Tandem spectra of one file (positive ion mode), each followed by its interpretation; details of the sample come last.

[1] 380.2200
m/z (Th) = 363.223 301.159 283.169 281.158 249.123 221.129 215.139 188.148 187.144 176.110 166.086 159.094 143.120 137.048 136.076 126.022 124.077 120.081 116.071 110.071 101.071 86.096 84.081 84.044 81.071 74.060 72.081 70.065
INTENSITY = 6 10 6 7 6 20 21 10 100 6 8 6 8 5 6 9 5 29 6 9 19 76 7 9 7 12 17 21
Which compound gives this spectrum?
[M+H]+ of C19H29N3O5; a weak lead is Thr-Ile-Phe, CCC(C)C(NC(=O)C(N)C(C)O)C(=O)NC(Cc1ccccc1)C(=O)O or something close to it. Class: Polypeptides. It comes off at 2.6 min.
Chance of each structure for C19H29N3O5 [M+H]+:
- Thr-Ile-Phe, CCC(C)C(NC(=O)C(N)C(C)O)C(=O)NC(Cc1ccccc1)C(=O)O, p=0.44
- Thr-Leu-Phe, CC(C)CC(NC(=O)C(N)C(C)O)C(=O)NC(Cc1ccccc1)C(=O)O, p=0.07
- other, p=0.49
Assigned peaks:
- m/z 70.065 C4H8N+
- m/z 72.081 C4H10N+
- m/z 74.060 C3H8NO+
- m/z 81.071 C6H9+
- m/z 84.044 C4H6NO+
- m/z 84.081 C5H10N+
- m/z 86.096 C5H12N+
- m/z 101.071 C4H9N2O+
- m/z 110.071 C5H8N3+
- m/z 116.071 C5H10NO2+
- m/z 120.081 C8H10N+
- m/z 136.076 C8H10NO+
- m/z 166.086 C9H12NO2+
- m/z 187.144 C9H19N2O2+
- m/z 215.139 C10H19N2O3+
- m/z 221.129 C12H17N2O2+
- m/z 249.123 C13H17N2O3+

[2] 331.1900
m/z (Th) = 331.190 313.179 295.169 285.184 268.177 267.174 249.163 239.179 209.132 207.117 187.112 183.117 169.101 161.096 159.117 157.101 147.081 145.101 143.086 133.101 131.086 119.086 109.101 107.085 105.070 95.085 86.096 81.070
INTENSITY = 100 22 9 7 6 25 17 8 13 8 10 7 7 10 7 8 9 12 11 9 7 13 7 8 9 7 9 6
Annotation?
Precursor loses H2O to 313.179, 2 H2O to 295.169, CH2O2 to 285.184, CH2O2 + H2O to 267.174. By mass alone: 169.101 C13H13+, 159.117 C12H15+, 157.101 C12H13+, 145.101 C11H13+, 143.086 C11H11+, 133.101 C10H13+, 131.086 C10H11+, 119.086 C9H11+, 109.101 C8H13+, 107.085 C8H11+, 105.070 C8H9+, 95.085 C7H11+, 86.096 C5H12N+, 81.070 C6H9+. Often a marker: 86.096 (leucine or isoleucine immonium); isomers are possible. It comes off at 2.6 min.

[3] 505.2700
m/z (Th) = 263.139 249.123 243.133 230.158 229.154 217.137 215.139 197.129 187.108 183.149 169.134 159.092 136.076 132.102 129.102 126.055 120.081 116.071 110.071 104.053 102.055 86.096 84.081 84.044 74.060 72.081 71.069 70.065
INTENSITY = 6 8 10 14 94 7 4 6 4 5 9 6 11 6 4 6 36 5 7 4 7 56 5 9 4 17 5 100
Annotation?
Ion C25H37N4O7+, likely [M+H]+ of C25H36N4O7; structure open. It comes off at 2.6 min.
Assigned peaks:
- m/z 70.065 C4H8N+
- m/z 72.081 C4H10N+
- m/z 74.060 C3H8NO+
- m/z 84.044 C4H6NO+
- m/z 84.081 C5H10N+
- m/z 86.096 C5H12N+
- m/z 102.055 C4H8NO2+
- m/z 110.071 C5H8N3+
- m/z 116.071 C5H10NO2+
- m/z 120.081 C8H10N+
- m/z 126.055 C6H8NO2+
- m/z 132.102 C6H14NO2+
- m/z 136.076 C8H10NO+
- m/z 159.092 C10H11N2+
- m/z 169.134 C9H17N2O+
- m/z 183.149 C10H19N2O+
- m/z 187.108 C8H15N2O3+
- m/z 197.129 C10H17N2O2+
- m/z 215.139 C10H19N2O3+
- m/z 229.154 C11H21N2O3+
- m/z 243.133 C11H19N2O4+
- m/z 249.123 C13H17N2O3+
- m/z 263.139 C14H19N2O3+

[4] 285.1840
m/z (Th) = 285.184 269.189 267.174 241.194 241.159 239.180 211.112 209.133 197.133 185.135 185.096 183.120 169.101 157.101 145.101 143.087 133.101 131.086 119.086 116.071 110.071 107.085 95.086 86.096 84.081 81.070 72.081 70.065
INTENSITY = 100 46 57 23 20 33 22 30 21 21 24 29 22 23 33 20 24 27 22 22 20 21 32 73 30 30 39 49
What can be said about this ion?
Precursor loses H2O to 267.174, CO2 to 241.194, CH2O2 to 239.180. By mass alone: 169.101 C13H13+, 157.101 C12H13+, 145.101 C11H13+, 133.101 C10H13+, 131.086 C10H11+, 119.086 C9H11+, 107.085 C8H11+, 95.086 C7H11+, 86.096 C5H12N+, 84.081 C5H10N+, 81.070 C6H9+, 72.081 C4H10N+, 70.065 C4H8N+. Often a marker: 86.096 (leucine or isoleucine immonium), 84.081 (lysine or pipecolate immonium), 70.065 (proline immonium); isomers are possible. It comes off at 2.6 min.

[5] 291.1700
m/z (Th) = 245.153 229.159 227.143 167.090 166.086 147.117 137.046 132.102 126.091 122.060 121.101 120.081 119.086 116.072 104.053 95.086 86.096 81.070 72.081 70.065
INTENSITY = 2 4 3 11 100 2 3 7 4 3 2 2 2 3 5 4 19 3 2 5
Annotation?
By mass alone: 86.096 C5H12N+, 70.065 C4H8N+. Often a marker: 86.096 (leucine or isoleucine immonium); isomers are possible. Candidate ion formulas, none certain: C16H23N2O3+ (score 0.36, explains 85%). It comes off at 2.6 min.

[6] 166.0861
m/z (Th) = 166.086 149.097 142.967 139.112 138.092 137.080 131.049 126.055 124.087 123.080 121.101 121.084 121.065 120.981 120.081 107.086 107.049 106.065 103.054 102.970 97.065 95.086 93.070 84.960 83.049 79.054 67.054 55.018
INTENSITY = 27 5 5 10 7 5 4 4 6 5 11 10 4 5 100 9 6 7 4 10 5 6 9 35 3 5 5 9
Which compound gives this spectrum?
Ion C9H12NO2+, likely [M+H]+ of C9H11NO2; structure open. It comes off at 2.6 min.
Chance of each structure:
- Cinnamic acid, O=C(O)C=Cc1ccccc1 as [M+NH4]+, p=0.07
- Phenylalanine, NC(Cc1ccccc1)C(=O)O as [M+H]+, p=0.03
- other, p=0.90
Assigned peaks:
- m/z 55.018 C3H3O+
- m/z 67.054 C5H7+ loss of C4H5NO2
- m/z 79.054 C6H7+ loss of C3H5NO2
- m/z 93.070 C7H9+ loss of C2H3NO2
- m/z 95.086 C7H11+ loss of C2HNO2
- m/z 97.065 C6H9O+ loss of C3H3NO
- m/z 106.065 C7H8N+ loss of C2H4O2
- m/z 107.049 C7H7O+ loss of C2H5NO
- m/z 107.086 C8H11+ loss of CHNO2
- m/z 120.081 C8H10N+ loss of CH2O2
- m/z 123.080 C8H11O+ loss of HNCO
- m/z 138.092 C8H12NO+ loss of CO
- m/z 166.086 C9H12NO2+ precursor

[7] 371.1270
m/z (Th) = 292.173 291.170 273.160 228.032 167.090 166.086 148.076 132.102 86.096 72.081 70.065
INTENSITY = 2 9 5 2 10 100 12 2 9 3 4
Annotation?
By mass alone: 86.096 C5H12N+. Candidate ion formulas, none certain: C16H23N2O6S+ (score 0.35, explains 90%). It comes off at 2.6 min.

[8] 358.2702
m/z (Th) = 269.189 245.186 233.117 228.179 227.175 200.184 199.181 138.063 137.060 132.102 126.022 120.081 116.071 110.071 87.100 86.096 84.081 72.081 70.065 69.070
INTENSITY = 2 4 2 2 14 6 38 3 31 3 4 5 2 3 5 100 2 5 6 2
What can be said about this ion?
Ion C18H36N3O4+, likely [M+H]+ of C18H35N3O4; structure open. It comes off at 2.7 min.
Chance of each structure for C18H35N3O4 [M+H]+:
- Leu-leu-leu, CC(C)CC(N)C(=O)NC(CC(C)C)C(=O)NC(CC(C)C)C(=O)O, p=0.15
- Ile-Ile-Ile, CCC(C)C(N)C(=O)NC(C(=O)NC(C(=O)O)C(C)CC)C(C)CC, p=0.04
- other, p=0.81
Assigned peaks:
- m/z 70.065 C4H8N+
- m/z 72.081 C4H10N+
- m/z 86.096 C5H12N+
- m/z 120.081 C8H10N+
- m/z 137.060 C8H9O2+
- m/z 199.181 C11H23N2O+
- m/z 227.175 C12H23N2O2+
- m/z 245.186 C12H25N2O3+

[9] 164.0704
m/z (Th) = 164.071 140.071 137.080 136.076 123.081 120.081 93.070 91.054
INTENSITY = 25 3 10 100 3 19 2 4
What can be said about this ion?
[M+H-H2O]+ of C9H11NO3; a weak lead is Tyrosine, NC(Cc1ccc(O)cc1)C(=O)O or something close to it. It comes off at 2.7 min.
Chance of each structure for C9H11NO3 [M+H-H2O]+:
- Tyrosine, NC(Cc1ccc(O)cc1)C(=O)O, p=0.07
- 3-Hydroxyphenylalanine, NC(Cc1cccc(O)c1)C(=O)O, p=0.03
- other, p=0.90
Assigned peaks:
- m/z 120.081 C8H10N+ loss of CO2
- m/z 136.076 C8H10NO+ loss of CO
- m/z 164.071 C9H10NO2+ precursor

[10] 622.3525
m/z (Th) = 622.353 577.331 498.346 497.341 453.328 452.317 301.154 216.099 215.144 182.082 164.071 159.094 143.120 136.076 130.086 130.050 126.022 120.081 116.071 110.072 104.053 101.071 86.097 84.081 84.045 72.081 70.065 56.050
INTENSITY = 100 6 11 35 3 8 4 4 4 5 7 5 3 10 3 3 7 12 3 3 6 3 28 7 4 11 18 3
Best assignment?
Precursor loses CH3NO to 577.331. By mass alone: 130.050 C5H8NO3+, 120.081 C8H10N+, 116.071 C5H10NO2+, 101.071 C4H9N2O+, 86.097 C5H12N+, 84.081 C5H10N+, 84.045 C4H6NO+, 72.081 C4H10N+, 70.065 C4H8N+, 56.050 C3H6N+. Often a marker: 120.081 (phenylalanine immonium), 86.097 (leucine or isoleucine immonium), 84.081 (lysine or pipecolate immonium); isomers are possible. It comes off at 2.7 min.

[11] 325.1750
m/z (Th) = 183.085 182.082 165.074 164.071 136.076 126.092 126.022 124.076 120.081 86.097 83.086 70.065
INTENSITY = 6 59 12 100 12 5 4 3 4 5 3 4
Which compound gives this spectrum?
Ion formula probably C16H25N2O5+. The call may need more than this one scan. It comes off at 2.7 min.
Assigned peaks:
- m/z 70.065 C4H8N+
- m/z 86.097 C5H12N+
- m/z 126.092 C7H12NO+
- m/z 136.076 C8H10NO+
- m/z 164.071 C9H10NO2+
- m/z 182.082 C9H12NO3+

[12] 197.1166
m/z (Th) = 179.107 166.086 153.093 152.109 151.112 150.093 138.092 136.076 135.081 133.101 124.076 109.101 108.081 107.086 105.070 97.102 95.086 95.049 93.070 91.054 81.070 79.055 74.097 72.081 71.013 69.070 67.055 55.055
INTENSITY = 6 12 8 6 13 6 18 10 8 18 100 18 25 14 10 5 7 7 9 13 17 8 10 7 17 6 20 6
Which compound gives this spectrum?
Composition C11H17O3+; not identified further. Some main peaks are unassigned, so the spectrum may be mixed. It comes off at 2.7 min.

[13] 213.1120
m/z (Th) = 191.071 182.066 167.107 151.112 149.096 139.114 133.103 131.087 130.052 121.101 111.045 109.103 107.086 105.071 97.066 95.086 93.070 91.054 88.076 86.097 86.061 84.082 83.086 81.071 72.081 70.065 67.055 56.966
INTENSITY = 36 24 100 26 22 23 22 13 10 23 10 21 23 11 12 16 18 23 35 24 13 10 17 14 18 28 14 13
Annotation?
Precursor loses CH2O2 to 167.107, CH2O2 + H2O to 149.096, C5H8O4 to 81.071, C6H10O4 to 67.055. By mass alone: 121.101 C9H13+, 111.045 C6H7O2+, 107.086 C8H11+, 105.071 C8H9+, 97.066 C6H9O+, 95.086 C7H11+, 93.070 C7H9+, 91.054 C7H7+, 88.076 C4H10NO+, 84.082 C5H10N+, 83.086 C6H11+, 81.071 C6H9+, 72.081 C4H10N+, 70.065 C4H8N+, 67.055 C5H7+. Often a marker: 91.054 (benzyl or tropylium), 70.065 (proline immonium); isomers are possible. It comes off at 2.7 min.

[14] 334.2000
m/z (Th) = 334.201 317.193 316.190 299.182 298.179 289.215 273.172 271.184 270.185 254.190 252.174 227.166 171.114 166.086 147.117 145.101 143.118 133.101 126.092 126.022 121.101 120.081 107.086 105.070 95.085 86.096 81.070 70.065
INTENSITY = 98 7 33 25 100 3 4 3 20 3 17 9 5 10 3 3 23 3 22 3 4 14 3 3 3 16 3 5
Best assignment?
Ion formula probably C19H28NO4+. This scan alone may not settle the call. It comes off at 2.7 min.
Assigned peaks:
- m/z 70.065 C4H8N+
- m/z 86.096 C5H12N+
- m/z 120.081 C8H10N+
- m/z 126.092 C7H12NO+
- m/z 166.086 C9H12NO2+
- m/z 227.166 C13H23O3+
- m/z 252.174 C18H22N+ loss of CH6O4
- m/z 270.185 C18H24NO+ loss of CH2O2 + H2O
- m/z 298.179 C19H24NO2+ loss of 2 H2O
- m/z 316.190 C19H26NO3+ loss of H2O
- m/z 334.201 C19H28NO4+ precursor

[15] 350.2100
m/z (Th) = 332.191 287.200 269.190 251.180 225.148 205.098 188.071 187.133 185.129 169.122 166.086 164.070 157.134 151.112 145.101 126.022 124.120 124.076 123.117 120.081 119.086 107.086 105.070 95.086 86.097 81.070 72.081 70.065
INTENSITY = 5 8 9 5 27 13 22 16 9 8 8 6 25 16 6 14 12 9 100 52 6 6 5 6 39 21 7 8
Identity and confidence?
Ion C18H28N3O4+, likely [M+H]+ of C18H27N3O4; structure open. This scan alone may not settle the call. It comes off at 2.7 min.
Chance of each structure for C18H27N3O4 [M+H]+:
- Ala-Ile-Phe, CCC(C)C(NC(=O)C(C)N)C(=O)NC(Cc1ccccc1)C(=O)O, p=0.06
- Leu-Ala-Phe, CC(C)CC(N)C(=O)NC(C)C(=O)NC(Cc1ccccc1)C(=O)O, p=0.04
- other, p=0.90
Assigned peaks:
- m/z 70.065 C4H8N+
- m/z 72.081 C4H10N+
- m/z 81.070 C6H9+
- m/z 86.097 C5H12N+
- m/z 95.086 C7H11+
- m/z 105.070 C8H9+
- m/z 107.086 C8H11+
- m/z 119.086 C9H11+
- m/z 120.081 C8H10N+
- m/z 123.117 C9H15+
- m/z 124.076 C7H10NO+
- m/z 145.101 C11H13+
- m/z 151.112 C10H15O+
- m/z 157.134 C8H17N2O+
- m/z 164.070 C9H10NO2+
- m/z 166.086 C9H12NO2+
- m/z 169.122 C10H17O2+
- m/z 185.129 C9H17N2O2+
- m/z 187.133 C10H19O3+
- m/z 188.071 C11H10NO2+
- m/z 205.098 C11H13N2O2+
- m/z 225.148 C13H21O3+

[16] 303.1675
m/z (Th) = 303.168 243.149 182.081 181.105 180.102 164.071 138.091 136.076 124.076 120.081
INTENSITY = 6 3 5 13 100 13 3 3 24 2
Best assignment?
Ion formula probably C17H23N2O3+. It comes off at 2.7 min.
Assigned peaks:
- m/z 124.076 C7H10NO+
- m/z 164.071 C9H10NO2+
- m/z 180.102 C10H14NO2+
- m/z 182.081 C9H12NO3+
- m/z 303.168 C17H23N2O3+ precursor

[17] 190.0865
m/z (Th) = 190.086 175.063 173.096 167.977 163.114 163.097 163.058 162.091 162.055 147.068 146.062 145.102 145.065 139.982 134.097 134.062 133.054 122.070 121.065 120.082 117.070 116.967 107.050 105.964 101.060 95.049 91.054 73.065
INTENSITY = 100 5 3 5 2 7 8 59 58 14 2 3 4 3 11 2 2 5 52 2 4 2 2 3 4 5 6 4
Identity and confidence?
Ion formula probably C11H12NO2+. It comes off at 2.7 min.
Assigned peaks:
- m/z 91.054 C7H7+ loss of C4H5NO2
- m/z 95.049 C6H7O+ loss of C5H5NO
- m/z 101.060 C5H9O2+ loss of C6H3N
- m/z 117.070 C9H9+ loss of C2H3NO2
- m/z 121.065 C8H9O+ loss of C3H3NO
- m/z 134.097 C9H12N+ loss of C2O2
- m/z 145.065 C10H9O+ loss of CH3NO
- m/z 147.068 C9H9NO+•
- m/z 162.055 C9H8NO2+ loss of C2H4
- m/z 162.091 C10H12NO+ loss of CO
- m/z 190.086 C11H12NO2+ precursor

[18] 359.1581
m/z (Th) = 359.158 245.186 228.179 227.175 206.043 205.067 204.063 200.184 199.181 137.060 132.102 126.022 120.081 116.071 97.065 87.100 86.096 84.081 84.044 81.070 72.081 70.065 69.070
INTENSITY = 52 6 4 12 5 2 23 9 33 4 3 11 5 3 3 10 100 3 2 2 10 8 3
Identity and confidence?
Ion C17H24N2NaO5+, likely [M+Na]+ of C17H24N2O5; structure open. It comes off at 2.7 min.
Assigned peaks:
- m/z 70.065 C4H8N+
- m/z 72.081 C4H10N+
- m/z 86.096 C5H12N+
- m/z 120.081 C8H10N+
- m/z 204.063 C9H11NNaO3+
- m/z 206.043 C8H9NNaO4+
- m/z 359.158 C17H24N2NaO5+ precursor

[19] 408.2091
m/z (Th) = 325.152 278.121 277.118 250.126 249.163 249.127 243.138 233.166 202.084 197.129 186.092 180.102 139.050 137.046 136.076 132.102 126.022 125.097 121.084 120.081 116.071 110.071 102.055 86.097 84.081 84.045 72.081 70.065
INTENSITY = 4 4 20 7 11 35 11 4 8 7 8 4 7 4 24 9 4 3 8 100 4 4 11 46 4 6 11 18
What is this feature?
Ion formula probably C20H30N3O6+. This scan alone may not settle the call. It comes off at 2.7 min.
Chance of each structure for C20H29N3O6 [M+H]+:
- Phe-Glu-Leu, CC(C)CC(NC(=O)C(CCC(=O)O)NC(=O)C(N)Cc1ccccc1)C(=O)O, p=0.19
- Phe-Glu-Ile, CCC(C)C(NC(=O)C(CCC(=O)O)NC(=O)C(N)Cc1ccccc1)C(=O)O, p=0.09
- other, p=0.72
Assigned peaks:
- m/z 70.065 C4H8N+
- m/z 72.081 C4H10N+
- m/z 84.045 C4H6NO+
- m/z 84.081 C5H10N+
- m/z 86.097 C5H12N+
- m/z 102.055 C4H8NO2+
- m/z 110.071 C5H8N3+
- m/z 116.071 C5H10NO2+
- m/z 120.081 C8H10N+
- m/z 132.102 C6H14NO2+
- m/z 136.076 C8H10NO+
- m/z 139.050 C6H7N2O2+
- m/z 186.092 C12H12NO+
- m/z 197.129 C10H17N2O2+
- m/z 243.138 C16H19O2+
- m/z 249.127 C18H17O+
- m/z 249.163 C19H21+
- m/z 277.118 C14H17N2O4+

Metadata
Source: Mus musculus
Acquired on: Q Exactive
Time: age 16 weeks
Medium: high-fat diet
Health: obstructive sleep apnea model
Genotype: Ldlr knockout
Method: RPLC positive mode Q Exactive
Material: feces
Treatment: intermittent hypoxia and hypercapnia
Data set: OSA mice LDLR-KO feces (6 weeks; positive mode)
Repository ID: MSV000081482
